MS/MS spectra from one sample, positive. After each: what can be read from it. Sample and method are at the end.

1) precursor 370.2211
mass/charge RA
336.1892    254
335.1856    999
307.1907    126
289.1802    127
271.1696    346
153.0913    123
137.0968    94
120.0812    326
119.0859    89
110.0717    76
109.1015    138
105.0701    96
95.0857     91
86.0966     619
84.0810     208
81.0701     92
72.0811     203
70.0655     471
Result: Mass differences fit H2O + NH3 to 335.1856. Fragments with one fitting formula: 137.0968 C9H13O+, 120.0812 C8H10N+, 119.0859 C9H11+, 110.0717 C5H8N3+, 109.1015 C8H13+, 105.0701 C8H9+, 95.0857 C7H11+, 86.0966 C5H12N+, 84.0810 C5H10N+, 81.0701 C6H9+, 72.0811 C4H10N+, 70.0655 C4H8N+. Commonly read as 120.0812 (phenylalanine immonium), 86.0966 (leucine or isoleucine immonium), 84.0810 (lysine or pipecolate immonium), though other structures fit. Retention time: 2.7 min.

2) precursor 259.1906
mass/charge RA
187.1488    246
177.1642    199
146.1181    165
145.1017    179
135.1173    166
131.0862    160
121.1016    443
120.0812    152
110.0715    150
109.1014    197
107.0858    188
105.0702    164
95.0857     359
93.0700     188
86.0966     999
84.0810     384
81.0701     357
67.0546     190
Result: Fragments with one fitting formula: 120.0812 C8H10N+, 110.0715 C5H8N3+, 109.1014 C8H13+, 95.0857 C7H11+, 86.0966 C5H12N+, 84.0810 C5H10N+, 81.0701 C6H9+, 67.0546 C5H7+. Commonly read as 120.0812 (phenylalanine immonium), 86.0966 (leucine or isoleucine immonium), 84.0810 (lysine or pipecolate immonium), though other structures fit. Retention time: 2.7 min.

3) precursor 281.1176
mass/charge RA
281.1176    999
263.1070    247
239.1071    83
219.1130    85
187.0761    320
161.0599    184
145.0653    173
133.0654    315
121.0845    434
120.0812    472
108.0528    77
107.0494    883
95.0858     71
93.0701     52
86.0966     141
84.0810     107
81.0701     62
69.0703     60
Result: Mass differences fit H2O to 263.1070. Fragments with one fitting formula: 120.0812 C8H10N+, 107.0494 C7H7O+, 95.0858 C7H11+, 93.0701 C7H9+, 86.0966 C5H12N+, 84.0810 C5H10N+, 81.0701 C6H9+, 69.0703 C5H9+. Commonly read as 120.0812 (phenylalanine immonium), 86.0966 (leucine or isoleucine immonium), though other structures fit. Retention time: 2.7 min.

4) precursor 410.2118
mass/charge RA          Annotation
251.1216    177         C13H19N2OS+
244.1084    133         C13H14N3O2+
219.1495    362         C13H19N2O+
217.1372    234         C10H21N2OS+
217.1170    104
216.1135    220         C12H14N3O+
203.1187    287         C12H15N2O+
187.0873    200         C11H11N2O+
172.1158    122         C9H18NS+
166.0866    93          C9H12NO2+
133.0847    88
132.0814    317         C9H10N+
120.0812    999         C8H10N+
104.0531    216         C4H10NS+
86.0966     294         C5H12N+
85.0398     127         C3H5N2O+
72.0812     270         C4H10N+
70.0655     255         C4H8N+
Result: [M+H]+ of C20H31N3O4S; a weak lead is Met-Leu-Phe acetate salt, CSCCC(N)C(=O)NC(CC(C)C)C(=O)NC(Cc1ccccc1)C(=O)O or something close to it. A better scan would help confirm this. Retention time: 2.8 min.

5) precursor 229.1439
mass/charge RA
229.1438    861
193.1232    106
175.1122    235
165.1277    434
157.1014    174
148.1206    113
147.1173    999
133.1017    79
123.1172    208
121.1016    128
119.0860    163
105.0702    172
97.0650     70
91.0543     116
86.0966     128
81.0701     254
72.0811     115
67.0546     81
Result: Mass differences fit 2 H2O to 193.1232, 3 H2O to 175.1122, CH2O2 + H2O to 165.1277. Fragments with one fitting formula: 165.1277 C11H17O+, 123.1172 C9H15+, 121.1016 C9H13+, 97.0650 C6H9O+, 86.0966 C5H12N+, 81.0701 C6H9+, 72.0811 C4H10N+, 67.0546 C5H7+. Retention time: 2.8 min.

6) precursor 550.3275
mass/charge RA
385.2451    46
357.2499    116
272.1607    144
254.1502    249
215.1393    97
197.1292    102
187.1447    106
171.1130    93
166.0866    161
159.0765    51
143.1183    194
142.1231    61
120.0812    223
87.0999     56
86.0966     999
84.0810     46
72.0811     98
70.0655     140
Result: Fragments with one fitting formula: 171.1130 C8H15N2O2+, 159.0765 C6H11N2O3+, 143.1183 C7H15N2O+, 142.1231 C8H16NO+, 120.0812 C8H10N+, 86.0966 C5H12N+, 72.0811 C4H10N+, 70.0655 C4H8N+. Commonly read as 120.0812 (phenylalanine immonium), 86.0966 (leucine or isoleucine immonium), though other structures fit. Candidate ion formulas, none certain: C32H44N3O5+ (score 0.21, explains 89%). Retention time: 2.8 min.

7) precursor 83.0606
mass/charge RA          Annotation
83.0606     714         C4H7N2+ (precursor)
74.0968     452
74.0606     88
73.0652     59
61.0288     64
60.0449     88
59.0496     389
57.0704     101
56.0500     999         C3H6N+ (HCN lost)
Result: [M+H]+ of C4H6N2; best candidate, uncertain: Fomepizole, Cc1cn[nH]c1. Likely class: Azoles. Retention time: 2.8 min.
Chance of each structure for C4H6N2 [M+H]+: Fomepizole, Cc1cn[nH]c1, p=63% | 4-methylimidazole, Cc1cnc[nH]1, p=6% | something else, p=31%

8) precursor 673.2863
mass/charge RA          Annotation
344.1732    365         C20H23N3NaO+
343.1656    135         C19H23N2O4+
215.1393    87          C10H19N2O3+
201.1241    80          C9H17N2O3+
159.0919    142         C10H11N2+
143.1184    82          C7H15N2O+
136.0762    129         C8H10NO+
129.1027    102         C6H13N2O+
120.0812    305         C8H10N+
110.0715    100         C5H8N3+
104.0531    87
102.0552    84          C4H8NO2+
101.0712    76          C4H9N2O+
86.0966     999         C5H12N+
84.0810     109         C5H10N+
84.0446     85          C4H6NO+
72.0811     416         C4H10N+
70.0655     472         C4H8N+
Result: Ion C34H42N4NaO9+, likely [M+Na]+ of C34H42N4O9; structure open. Another ion of the same compound would help confirm this. Retention time: 2.8 min.

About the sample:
Organism or sample type: Mus musculus
Instrument: Q Exactive
Material: feces
Study: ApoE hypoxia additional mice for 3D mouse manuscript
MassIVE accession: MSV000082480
